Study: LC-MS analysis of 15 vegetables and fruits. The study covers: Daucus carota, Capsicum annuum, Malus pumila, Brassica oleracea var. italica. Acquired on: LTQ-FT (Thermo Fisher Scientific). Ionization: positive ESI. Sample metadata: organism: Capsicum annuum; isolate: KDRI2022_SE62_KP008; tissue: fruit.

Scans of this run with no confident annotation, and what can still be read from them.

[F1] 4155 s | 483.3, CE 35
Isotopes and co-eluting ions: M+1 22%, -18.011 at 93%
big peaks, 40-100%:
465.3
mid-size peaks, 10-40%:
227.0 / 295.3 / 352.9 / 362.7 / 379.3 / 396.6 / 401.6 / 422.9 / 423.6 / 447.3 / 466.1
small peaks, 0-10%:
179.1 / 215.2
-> Ion formula probably C25H39O9+. This spectrum alone may not be enough to confirm it.

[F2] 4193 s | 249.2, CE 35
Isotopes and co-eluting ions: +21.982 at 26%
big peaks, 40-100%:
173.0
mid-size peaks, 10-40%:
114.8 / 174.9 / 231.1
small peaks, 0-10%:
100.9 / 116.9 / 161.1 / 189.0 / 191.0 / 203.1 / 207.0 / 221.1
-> Ion formula probably C13H29O4+. This spectrum alone may not be enough to confirm it.

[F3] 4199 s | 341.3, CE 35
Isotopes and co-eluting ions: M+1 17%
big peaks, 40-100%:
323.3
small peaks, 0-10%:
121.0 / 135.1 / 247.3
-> Ion formula probably C23H33O2+. This spectrum alone may not be enough to confirm it.

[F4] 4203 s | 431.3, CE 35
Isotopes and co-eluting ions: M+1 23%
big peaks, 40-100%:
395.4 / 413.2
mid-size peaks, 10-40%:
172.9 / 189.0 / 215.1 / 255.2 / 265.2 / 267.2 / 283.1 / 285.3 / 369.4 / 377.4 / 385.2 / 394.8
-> Ion formula probably C24H40NaO5+. This spectrum alone may not be enough to confirm it.

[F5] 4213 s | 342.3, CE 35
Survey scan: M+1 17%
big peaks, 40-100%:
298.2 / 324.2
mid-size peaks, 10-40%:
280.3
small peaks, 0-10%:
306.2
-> Ion formula probably C20H40NO3+. This spectrum alone may not be enough to confirm it.

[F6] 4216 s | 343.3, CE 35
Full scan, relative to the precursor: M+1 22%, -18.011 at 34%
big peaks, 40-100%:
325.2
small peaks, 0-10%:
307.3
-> Ion formula probably C20H39O2S+. This spectrum alone may not be enough to confirm it.

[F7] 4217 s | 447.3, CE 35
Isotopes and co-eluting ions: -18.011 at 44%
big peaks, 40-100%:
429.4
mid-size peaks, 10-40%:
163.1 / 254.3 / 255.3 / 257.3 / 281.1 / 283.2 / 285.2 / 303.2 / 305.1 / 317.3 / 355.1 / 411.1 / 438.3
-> Ion formula probably C26H39O6+. This spectrum alone may not be enough to confirm it.

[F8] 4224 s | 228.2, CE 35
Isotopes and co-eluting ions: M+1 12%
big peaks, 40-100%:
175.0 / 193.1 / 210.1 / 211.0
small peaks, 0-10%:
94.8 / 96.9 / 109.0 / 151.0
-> Ion formula probably C13H26NO2+. This spectrum alone may not be enough to confirm it.

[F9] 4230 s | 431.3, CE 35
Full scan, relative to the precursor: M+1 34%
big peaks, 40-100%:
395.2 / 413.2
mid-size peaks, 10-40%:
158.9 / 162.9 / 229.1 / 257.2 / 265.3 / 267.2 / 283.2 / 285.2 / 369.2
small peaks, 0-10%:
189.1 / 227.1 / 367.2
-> Ion formula probably C24H40NaO5+. This spectrum alone may not be enough to confirm it.

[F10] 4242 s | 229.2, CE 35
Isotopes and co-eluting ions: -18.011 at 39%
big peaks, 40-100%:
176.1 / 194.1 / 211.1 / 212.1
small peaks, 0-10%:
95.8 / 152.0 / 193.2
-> Ion formula probably C13H25O3+. This spectrum alone may not be enough to confirm it.

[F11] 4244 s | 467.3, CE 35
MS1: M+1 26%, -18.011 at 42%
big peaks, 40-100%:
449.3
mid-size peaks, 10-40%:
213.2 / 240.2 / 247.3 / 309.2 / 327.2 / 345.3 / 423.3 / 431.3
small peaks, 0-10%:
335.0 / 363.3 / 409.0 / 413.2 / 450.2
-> Ion formula probably C25H39O8+. This spectrum alone may not be enough to confirm it.

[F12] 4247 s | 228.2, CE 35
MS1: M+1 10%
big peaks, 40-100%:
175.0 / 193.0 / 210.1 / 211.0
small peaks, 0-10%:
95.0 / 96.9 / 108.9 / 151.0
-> Ion formula probably C13H26NO2+. This spectrum alone may not be enough to confirm it.

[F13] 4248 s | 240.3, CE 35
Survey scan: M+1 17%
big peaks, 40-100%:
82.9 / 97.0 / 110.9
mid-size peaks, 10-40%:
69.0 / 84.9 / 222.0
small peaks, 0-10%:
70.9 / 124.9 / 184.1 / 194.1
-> Ion formula probably C16H34N+. This spectrum alone may not be enough to confirm it.

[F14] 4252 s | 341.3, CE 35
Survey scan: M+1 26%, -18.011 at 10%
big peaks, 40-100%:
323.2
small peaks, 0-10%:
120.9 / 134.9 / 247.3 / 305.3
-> Ion formula probably C23H33O2+. This spectrum alone may not be enough to confirm it.

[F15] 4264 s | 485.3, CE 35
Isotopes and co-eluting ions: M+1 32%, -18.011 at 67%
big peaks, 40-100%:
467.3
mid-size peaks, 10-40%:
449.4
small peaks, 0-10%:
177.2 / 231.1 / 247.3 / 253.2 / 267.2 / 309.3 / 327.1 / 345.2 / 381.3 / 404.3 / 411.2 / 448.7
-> Ion formula probably C21H37N6O7+. This spectrum alone may not be enough to confirm it.

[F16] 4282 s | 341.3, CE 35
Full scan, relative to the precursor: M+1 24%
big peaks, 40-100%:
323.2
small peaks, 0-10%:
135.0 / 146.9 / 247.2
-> Ion formula probably C23H33O2+. This spectrum alone may not be enough to confirm it.

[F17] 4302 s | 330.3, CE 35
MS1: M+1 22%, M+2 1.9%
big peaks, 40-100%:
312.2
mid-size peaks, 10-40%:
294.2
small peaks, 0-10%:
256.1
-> Ion formula probably C19H40NO3+. This spectrum alone may not be enough to confirm it.

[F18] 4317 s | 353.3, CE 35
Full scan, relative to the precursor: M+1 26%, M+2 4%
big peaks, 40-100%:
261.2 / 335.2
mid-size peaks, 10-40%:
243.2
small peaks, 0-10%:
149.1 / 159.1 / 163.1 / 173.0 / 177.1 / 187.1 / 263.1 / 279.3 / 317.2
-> Ion formula probably C21H37O4+. This spectrum alone may not be enough to confirm it.

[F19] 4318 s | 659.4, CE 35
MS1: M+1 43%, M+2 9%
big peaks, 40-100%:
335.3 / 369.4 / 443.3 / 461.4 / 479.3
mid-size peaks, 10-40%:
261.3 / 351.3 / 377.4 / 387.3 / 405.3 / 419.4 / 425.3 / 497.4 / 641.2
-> Ion formula probably C33H55O13+. This spectrum alone may not be enough to confirm it.

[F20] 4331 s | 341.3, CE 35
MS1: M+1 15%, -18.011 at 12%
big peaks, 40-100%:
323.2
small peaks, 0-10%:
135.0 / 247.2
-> Ion formula probably C23H33O2+. This spectrum alone may not be enough to confirm it.

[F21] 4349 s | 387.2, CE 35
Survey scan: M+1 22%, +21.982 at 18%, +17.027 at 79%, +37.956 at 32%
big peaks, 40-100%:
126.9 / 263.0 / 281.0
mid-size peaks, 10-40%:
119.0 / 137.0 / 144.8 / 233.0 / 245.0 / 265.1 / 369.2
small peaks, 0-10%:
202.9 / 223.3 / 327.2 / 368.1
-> Ion formula probably C22H27O6+. This spectrum alone may not be enough to confirm it.

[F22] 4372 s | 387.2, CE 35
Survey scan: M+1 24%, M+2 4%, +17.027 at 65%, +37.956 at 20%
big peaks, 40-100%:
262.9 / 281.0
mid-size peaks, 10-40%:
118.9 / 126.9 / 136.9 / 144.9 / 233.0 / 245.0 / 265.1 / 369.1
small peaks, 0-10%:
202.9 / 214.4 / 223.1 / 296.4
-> Ion formula probably C22H27O6+. This spectrum alone may not be enough to confirm it.

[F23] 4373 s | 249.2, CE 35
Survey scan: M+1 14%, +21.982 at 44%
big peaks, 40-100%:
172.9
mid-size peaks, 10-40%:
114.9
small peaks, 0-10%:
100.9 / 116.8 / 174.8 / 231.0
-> Ion formula probably C13H29O4+. This spectrum alone may not be enough to confirm it.

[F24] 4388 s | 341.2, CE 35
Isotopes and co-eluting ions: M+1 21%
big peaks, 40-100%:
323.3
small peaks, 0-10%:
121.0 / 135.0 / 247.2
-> Ion formula probably C23H33O2+. This spectrum alone may not be enough to confirm it.

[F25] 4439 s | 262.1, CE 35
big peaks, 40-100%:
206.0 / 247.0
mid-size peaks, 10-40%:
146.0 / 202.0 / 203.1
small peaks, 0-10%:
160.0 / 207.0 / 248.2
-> Ion formula probably C15H20NO3+. This spectrum alone may not be enough to confirm it.

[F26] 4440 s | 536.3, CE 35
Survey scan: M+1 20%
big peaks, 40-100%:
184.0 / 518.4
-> Ion formula probably C26H51NO8P+. This spectrum alone may not be enough to confirm it.

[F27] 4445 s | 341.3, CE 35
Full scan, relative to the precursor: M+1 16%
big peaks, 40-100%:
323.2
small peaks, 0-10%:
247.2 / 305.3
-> Ion formula probably C23H33O2+. This spectrum alone may not be enough to confirm it.

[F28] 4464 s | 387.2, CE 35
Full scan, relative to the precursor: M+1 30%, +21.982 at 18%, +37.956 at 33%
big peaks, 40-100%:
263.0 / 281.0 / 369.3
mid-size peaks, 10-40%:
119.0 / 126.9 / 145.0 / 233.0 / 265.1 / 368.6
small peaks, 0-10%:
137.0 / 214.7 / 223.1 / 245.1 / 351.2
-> Ion formula probably C22H27O6+. This spectrum alone may not be enough to confirm it.

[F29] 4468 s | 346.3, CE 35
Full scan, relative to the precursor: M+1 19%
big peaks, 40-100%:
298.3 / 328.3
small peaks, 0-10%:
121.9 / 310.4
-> Ion formula probably C20H44NO3+. This spectrum alone may not be enough to confirm it.
